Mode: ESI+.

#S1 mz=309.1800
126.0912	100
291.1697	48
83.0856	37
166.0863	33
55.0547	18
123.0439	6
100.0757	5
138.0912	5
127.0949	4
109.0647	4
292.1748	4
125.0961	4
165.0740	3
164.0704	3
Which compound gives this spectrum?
Best ion formula, uncertain: C16H25N2O4+. The call may need more than this one scan. (p = 0.63). RT 3.1 min.
Assigned peaks: 291.1697: C16H23N2O3+ (H2O lost); 166.0863: C9H12NO2+; 138.0912: C8H12NO+; 126.0912: C7H12NO+; 123.0439: C7H7O2+; 109.0647: C7H9O+; 100.0757: C5H10NO+; 83.0856: C6H11+; 55.0547: C4H7+

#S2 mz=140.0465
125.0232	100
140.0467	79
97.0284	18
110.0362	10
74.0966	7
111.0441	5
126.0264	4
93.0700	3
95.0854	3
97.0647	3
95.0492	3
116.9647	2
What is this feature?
Losses from the precursor: CH2O to 110.0362. Small ions: 125.0232 C6H5O3+, 111.0441 C6H7O2+, 97.0284 C5H5O2+. Ranked ion formulas (unconfirmed): C3H11NO3P+ 0.10. RT 3.4 min.

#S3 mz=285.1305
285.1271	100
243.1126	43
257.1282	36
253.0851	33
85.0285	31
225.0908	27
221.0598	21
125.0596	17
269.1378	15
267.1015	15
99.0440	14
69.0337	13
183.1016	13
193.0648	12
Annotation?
Small ions: 99.0440 C5H7O2+, 85.0285 C4H5O2+, 69.0337 C4H5O+. RT 3.2 min.

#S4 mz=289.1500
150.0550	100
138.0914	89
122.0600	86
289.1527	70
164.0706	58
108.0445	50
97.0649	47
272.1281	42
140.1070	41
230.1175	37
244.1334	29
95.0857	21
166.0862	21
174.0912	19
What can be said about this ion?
Small ions: 122.0600 C7H8NO+, 108.0445 C6H6NO+. RT 3.5 min.

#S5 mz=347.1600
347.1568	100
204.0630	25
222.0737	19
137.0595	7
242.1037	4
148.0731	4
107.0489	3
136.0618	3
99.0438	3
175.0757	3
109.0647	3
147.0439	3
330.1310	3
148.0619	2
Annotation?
Small ions: 148.0619 C6H6N5+, 136.0618 C5H6N5+, 109.0647 C7H9O+, 107.0489 C7H7O+, 99.0438 C5H7O2+. RT 2.9 min.

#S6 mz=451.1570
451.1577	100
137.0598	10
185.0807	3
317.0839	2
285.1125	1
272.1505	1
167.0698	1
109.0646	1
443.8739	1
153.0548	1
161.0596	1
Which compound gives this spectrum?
Best ion formula, uncertain: C20H28NaO10+. A better scan would help confirm this. (p = 0.80). RT 3.2 min.
Assigned peaks: 451.1577: C20H28NaO10+ (precursor); 317.0839: C11H18NaO9+; 285.1125: C17H17O4+; 185.0807: C9H13O4+; 167.0698: C9H11O3+; 161.0596: C10H9O2+; 153.0548: C8H9O3+; 137.0598: C8H9O2+; 109.0646: C7H9O+

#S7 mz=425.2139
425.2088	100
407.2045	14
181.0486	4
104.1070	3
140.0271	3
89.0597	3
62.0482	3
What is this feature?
Losses from the precursor: H2O to 407.2045. Small ions: 104.1070 C5H14NO+, 89.0597 C4H9O2+. Often a marker: 104.1070 (choline), 89.0597 (polyethylene glycol unit); isomers are possible. RT 3.1 min.

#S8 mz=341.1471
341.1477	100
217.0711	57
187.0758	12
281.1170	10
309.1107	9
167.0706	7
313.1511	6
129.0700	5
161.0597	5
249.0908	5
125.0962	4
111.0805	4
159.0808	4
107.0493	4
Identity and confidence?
Best ion formula, uncertain: C17H22N2NaO4+. A better scan would help confirm this. (p = 0.80). RT 3.5 min.
Assigned peaks: 341.1477: C17H22N2NaO4+ (precursor); 313.1511: C16H22N2NaO3+ (CO lost); 249.0908: C17H13O2+ (H9N2NaO2 lost); 217.0711: C10H12NNaO3+•; 187.0758: C12H11O2+; 167.0706: C9H11O3+; 161.0597: C10H9O2+; 159.0808: C11H11O+; 129.0700: C10H9+; 125.0962: C8H13O+; 111.0805: C7H11O+; 107.0493: C7H7O+

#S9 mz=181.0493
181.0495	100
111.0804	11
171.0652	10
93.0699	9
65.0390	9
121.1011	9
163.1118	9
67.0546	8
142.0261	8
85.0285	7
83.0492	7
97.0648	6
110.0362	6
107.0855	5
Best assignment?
Small ions: 93.0699 C7H9+, 85.0285 C4H5O2+, 83.0492 C5H7O+, 67.0546 C5H7+, 65.0390 C5H5+. RT 3.5 min.

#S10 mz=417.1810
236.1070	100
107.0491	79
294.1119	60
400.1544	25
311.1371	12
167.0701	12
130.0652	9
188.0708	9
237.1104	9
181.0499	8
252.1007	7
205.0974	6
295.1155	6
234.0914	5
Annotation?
C25H25N2O4+; most likely C25H24N2O4 as [M+H]+. No structure assigned. (p = 0.82). RT 3.5 min.
Assigned peaks: 400.1544: C25H22NO4+ (NH3 lost); 294.1119: C18H16NO3+; 236.1070: C16H14NO+; 234.0914: C16H12NO+; 205.0974: C11H13N2O2+; 188.0708: C11H10NO2+; 181.0499: C9H9O4+; 167.0701: C9H11O3+; 130.0652: C9H8N+; 107.0491: C7H7O+

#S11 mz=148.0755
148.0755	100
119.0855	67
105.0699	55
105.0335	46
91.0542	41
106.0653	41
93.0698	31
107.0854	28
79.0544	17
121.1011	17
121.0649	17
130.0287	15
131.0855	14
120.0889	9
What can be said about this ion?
The ion is C9H10NO+. (p = 1.00). RT 3.5 min.
Assigned peaks: 148.0755: C9H10NO+ (precursor); 121.0649: C8H9O+ (HCN lost); 106.0653: C7H8N+ (C2H2O lost); 105.0699: C8H9+ (HNCO lost); 105.0335: C7H5O+ (C2H5N lost); 93.0698: C7H9+ (C2HNO lost); 91.0542: C7H7+ (C2H3NO lost); 79.0544: C6H7+ (C3H3NO lost)
Ranked candidates: 11% 3-amino-3-phenylpropionic acid, NC(CC(=O)O)c1ccccc1 as [M+H-H2O]+; 4% 3-hydroxy-3-phenylpropionitrile, N#CCC(O)c1ccccc1 as [M+H]+; 85% something else

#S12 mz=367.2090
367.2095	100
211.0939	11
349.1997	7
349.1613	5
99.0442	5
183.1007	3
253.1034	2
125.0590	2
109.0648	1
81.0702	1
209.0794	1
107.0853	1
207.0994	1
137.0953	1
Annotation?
C18H32NaO6+; most likely C18H32O6 as [M+Na]+. No structure assigned. A better scan would help confirm this. (p = 0.77). RT 3.2 min.
Assigned peaks: 367.2095: C18H32NaO6+ (precursor); 349.1997: C18H30NaO5+ (H2O lost); 211.0939: C9H16NaO4+; 207.0994: C10H16NaO3+; 183.1007: C10H15O3+; 137.0953: C9H13O+; 125.0590: C7H9O2+; 109.0648: C7H9O+; 107.0853: C8H11+; 99.0442: C5H7O2+; 81.0702: C6H9+

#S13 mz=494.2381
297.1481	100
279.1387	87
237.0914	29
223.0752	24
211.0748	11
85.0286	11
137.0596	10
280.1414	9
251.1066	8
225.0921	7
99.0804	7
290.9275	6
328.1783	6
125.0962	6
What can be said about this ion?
[M+NH4]+ of C25H32O9; a weak lead is OCC1OC(OC2CCc3ccc(O)c(c3)-c3cc(ccc3O)CCC(O)C2)C(O)C(O)C1O or something close to it. (p = 0.51). RT 3.5 min.
Assigned peaks: 297.1481: C19H21O3+; 251.1066: C17H15O2+; 237.0914: C16H13O2+; 223.0752: C15H11O2+; 211.0748: C14H11O2+; 137.0596: C8H9O2+; 125.0962: C8H13O+; 99.0804: C6H11O+; 85.0286: C4H5O2+
Ranked candidates for C25H32O9 [M+NH4]+: 26% OCC1OC(OC2CCc3ccc(O)c(c3)-c3cc(ccc3O)CCC(O)C2)C(O)C(O)C1O; 74% something else

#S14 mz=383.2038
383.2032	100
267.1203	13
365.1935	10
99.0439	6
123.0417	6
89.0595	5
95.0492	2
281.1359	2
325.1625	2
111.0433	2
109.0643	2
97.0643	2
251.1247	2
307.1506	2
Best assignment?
Best ion formula, uncertain: C18H32NaO7+. (p = 0.61). RT 3.2 min.
Assigned peaks: 383.2032: C18H32NaO7+ (precursor); 365.1935: C18H30NaO6+ (H2O lost); 325.1625: C15H26NaO6+ (C3H6O lost); 307.1506: C15H24NaO5+ (C3H8O2 lost); 281.1359: C13H22NaO5+; 267.1203: C12H20NaO5+; 251.1247: C12H20NaO4+; 123.0417: C5H8NaO2+; 111.0433: C6H7O2+; 109.0643: C7H9O+; 99.0439: C5H7O2+; 97.0643: C6H9O+; 95.0492: C6H7O+; 89.0595: C4H9O2+

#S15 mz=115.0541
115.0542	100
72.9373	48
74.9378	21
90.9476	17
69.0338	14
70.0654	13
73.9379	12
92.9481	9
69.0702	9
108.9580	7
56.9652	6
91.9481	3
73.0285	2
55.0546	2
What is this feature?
No confident match or formula. RT 3.3 min.

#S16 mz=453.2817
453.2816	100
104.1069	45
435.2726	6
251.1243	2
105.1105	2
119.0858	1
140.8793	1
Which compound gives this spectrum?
Losses from the precursor: H2O to 435.2726. Small ions: 104.1069 C5H14NO+. Often a marker: 104.1069 (choline); isomers are possible. RT 3.4 min.

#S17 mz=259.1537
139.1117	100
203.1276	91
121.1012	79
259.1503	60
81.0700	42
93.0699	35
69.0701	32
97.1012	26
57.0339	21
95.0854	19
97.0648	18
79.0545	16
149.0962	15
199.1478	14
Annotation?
Losses from the precursor: C6H10O5 to 97.1012. Ranked ion formulas (unconfirmed): C13H23O5+ 0.88. Top candidate: [M+H]+ of C13H22O5. Under C13H23O5+: peaks explained: 203.1276 C10H19O4+, 149.0962 C10H13O+, 139.1117 C9H15O+, 121.1012 C9H13+, 97.1012 C7H13+, 97.0648 C6H9O+, 95.0854 C7H11+, 93.0699 C7H9+, 81.0700 C6H9+, 79.0545 C6H7+, 69.0701 C5H9+, 57.0339 C3H5O+. RT 3.5 min.

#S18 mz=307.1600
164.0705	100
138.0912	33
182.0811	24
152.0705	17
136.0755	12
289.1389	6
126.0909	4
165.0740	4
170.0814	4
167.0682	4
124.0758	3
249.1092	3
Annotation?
Small ions: 138.0912 C8H12NO+, 136.0755 C8H10NO+. Ranked ion formulas (unconfirmed): C11H23N4O6+ 0.14. RT 3.0 min.

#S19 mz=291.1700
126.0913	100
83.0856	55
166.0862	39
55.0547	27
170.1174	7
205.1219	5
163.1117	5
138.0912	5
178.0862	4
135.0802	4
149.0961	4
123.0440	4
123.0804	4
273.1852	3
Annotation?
Best ion formula, uncertain: C16H23N2O3+. The call may need more than this one scan. (p = 0.66). RT 3.3 min.
Assigned peaks: 205.1219: C13H17O2+ (C3H6N2O lost); 178.0862: C10H12NO2+; 170.1174: C9H16NO2+; 166.0862: C9H12NO2+; 163.1117: C11H15O+; 138.0912: C8H12NO+; 126.0913: C7H12NO+; 83.0856: C6H11+; 55.0547: C4H7+

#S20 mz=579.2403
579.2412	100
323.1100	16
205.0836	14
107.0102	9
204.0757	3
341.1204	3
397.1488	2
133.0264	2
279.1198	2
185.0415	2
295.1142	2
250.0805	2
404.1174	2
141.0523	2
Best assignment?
C27H40NaO12+; most likely C27H40O12 as [M+Na]+. No structure assigned. (p = 0.88). RT 3.3 min.
Assigned peaks: 579.2412: C27H40NaO12+ (precursor); 397.1488: C19H25O9+; 341.1204: C14H22NaO8+; 323.1100: C14H20NaO7+; 295.1142: C13H20NaO6+; 279.1198: C13H20NaO5+; 250.0805: C11H15NaO5+•; 205.0836: C10H14NaO3+; 204.0757: C10H13NaO3+•; 185.0415: C6H10NaO5+; 141.0523: C5H10NaO3+; 133.0264: C6H6NaO2+; 107.0102: C4H4NaO2+

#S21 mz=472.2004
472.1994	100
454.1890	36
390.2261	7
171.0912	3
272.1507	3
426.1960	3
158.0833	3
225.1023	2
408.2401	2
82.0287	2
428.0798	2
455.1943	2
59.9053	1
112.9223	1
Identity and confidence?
Small ions: 171.0912 C11H11N2+, 82.0287 C4H4NO+. Ranked ion formulas (unconfirmed): C23H30N5O4S+ 0.38. RT 2.9 min.

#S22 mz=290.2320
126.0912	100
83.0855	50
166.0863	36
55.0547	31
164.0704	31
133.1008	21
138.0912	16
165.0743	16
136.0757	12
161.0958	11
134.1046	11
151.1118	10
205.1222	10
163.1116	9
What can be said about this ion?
Small ions: 83.0855 C6H11+, 55.0547 C4H7+. RT 3.1 min.

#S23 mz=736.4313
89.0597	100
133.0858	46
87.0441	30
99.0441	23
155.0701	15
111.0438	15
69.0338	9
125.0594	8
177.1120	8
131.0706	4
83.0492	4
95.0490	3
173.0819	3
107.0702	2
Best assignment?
C32H66NO17+; most likely C32H62O17 as [M+NH4]+. No structure assigned. (p = 0.87). RT 3.2 min.
Assigned peaks: 177.1120: C8H17O4+; 155.0701: C8H11O3+; 133.0858: C6H13O3+; 131.0706: C6H11O3+; 125.0594: C7H9O2+; 111.0438: C6H7O2+; 99.0441: C5H7O2+; 89.0597: C4H9O2+; 87.0441: C4H7O2+; 69.0338: C4H5O+
Ranked candidates for C32H62O17 [M+NH4]+: 12% OCCOCCOCCOCCOCCOCCOCCOC1COC2C(OCCOCCOCCOCCOCCOCCO)COC12 (in silico); 88% something else

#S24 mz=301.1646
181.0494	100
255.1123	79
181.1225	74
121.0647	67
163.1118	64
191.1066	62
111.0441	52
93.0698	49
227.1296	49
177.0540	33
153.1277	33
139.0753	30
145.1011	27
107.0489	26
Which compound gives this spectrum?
Best ion formula, uncertain: C15H25O6+. A better scan would help confirm this. (p = 0.80). RT 3.4 min.
Assigned peaks: 191.1066: C12H15O2+; 181.1225: C11H17O2+; 163.1118: C11H15O+; 153.1277: C10H17O+; 145.1011: C11H13+; 139.0753: C8H11O2+; 121.0647: C8H9O+; 111.0441: C6H7O2+; 107.0489: C7H7O+; 93.0698: C7H9+

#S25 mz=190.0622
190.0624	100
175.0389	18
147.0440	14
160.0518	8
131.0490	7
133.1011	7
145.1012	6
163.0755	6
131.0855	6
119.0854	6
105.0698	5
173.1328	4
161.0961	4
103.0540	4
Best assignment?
Probably not a sample metabolite as such: calcium adduct ion, CaC5H14N2O3+. (p = 0.51). RT 3.2 min.

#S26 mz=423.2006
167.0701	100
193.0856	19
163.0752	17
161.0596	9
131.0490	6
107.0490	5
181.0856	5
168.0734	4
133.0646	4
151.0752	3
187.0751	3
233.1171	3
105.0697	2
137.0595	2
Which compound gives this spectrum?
Tentatively 5,5'-Dimethoxysecoisolariciresinol, COc1cc(CC(CO)C(CO)Cc2cc(OC)c(O)c(OC)c2)cc(OC)c1O (C22H30O8, [M+H]+). Likely class: Dibenzylbutane lignans. (p = 0.56). RT 3.1 min.
Assigned peaks: 193.0856: C11H13O3+; 181.0856: C10H13O3+; 167.0701: C9H11O3+; 163.0752: C10H11O2+; 161.0596: C10H9O2+; 131.0490: C9H7O+; 107.0490: C7H7O+
Ranked candidates for C22H30O8 [M+H]+: 56% 5,5'-Dimethoxysecoisolariciresinol, COc1cc(CC(CO)C(CO)Cc2cc(OC)c(O)c(OC)c2)cc(OC)c1O; 4% COc1cc(CC(O)C(O)CC(O)CCc2cc(OC)c(O)c(OC)c2)ccc1O; 40% something else

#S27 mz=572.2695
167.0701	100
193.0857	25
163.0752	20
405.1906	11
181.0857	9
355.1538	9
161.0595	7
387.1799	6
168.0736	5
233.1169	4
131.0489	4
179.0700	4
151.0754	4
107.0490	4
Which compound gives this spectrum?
[M+NH4]+ of C27H38O12; a weak lead is Ssioriside, COc1cc(CC(CO)C(COC2OCC(O)C(O)C2O)Cc2cc(OC)c(O)c(OC)c2)cc(OC)c1O or something close to it. Likely class: Lignan glycosides. (p = 0.69). RT 3.1 min.
Assigned peaks: 405.1906: C22H29O7+; 233.1169: C14H17O3+; 193.0857: C11H13O3+; 181.0857: C10H13O3+; 179.0700: C10H11O3+; 167.0701: C9H11O3+; 163.0752: C10H11O2+; 161.0595: C10H9O2+; 151.0754: C9H11O2+; 131.0489: C9H7O+
Ranked candidates for C27H38O12 [M+NH4]+: 69% Ssioriside, COc1cc(CC(CO)C(COC2OCC(O)C(O)C2O)Cc2cc(OC)c(O)c(OC)c2)cc(OC)c1O; 31% something else

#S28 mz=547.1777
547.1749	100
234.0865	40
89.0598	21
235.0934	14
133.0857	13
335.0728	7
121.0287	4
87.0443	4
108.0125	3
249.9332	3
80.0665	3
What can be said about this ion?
Small ions: 133.0857 C6H13O3+, 89.0598 C4H9O2+, 87.0443 C4H7O2+. Often a marker: 133.0857 (polyethylene glycol unit), 89.0598 (polyethylene glycol unit); isomers are possible. RT 3.2 min.

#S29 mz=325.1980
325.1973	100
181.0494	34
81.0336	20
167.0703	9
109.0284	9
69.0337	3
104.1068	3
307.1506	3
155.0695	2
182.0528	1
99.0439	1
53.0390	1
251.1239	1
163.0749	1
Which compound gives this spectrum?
Small ions: 109.0284 C6H5O2+, 104.1068 C5H14NO+, 81.0336 C5H5O+, 69.0337 C4H5O+. RT 3.0 min.

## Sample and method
Organism or sample type: Homo sapiens
Mass spectrometer: Q Exactive
Treatment: sleep restriction/sleep loss
Extract: ethanol-water (9:1)
Material: stool
Time: visit 2
Method: C18 reverse phase, positive mode, Q Exactive
Title: ONR Primary - Stool
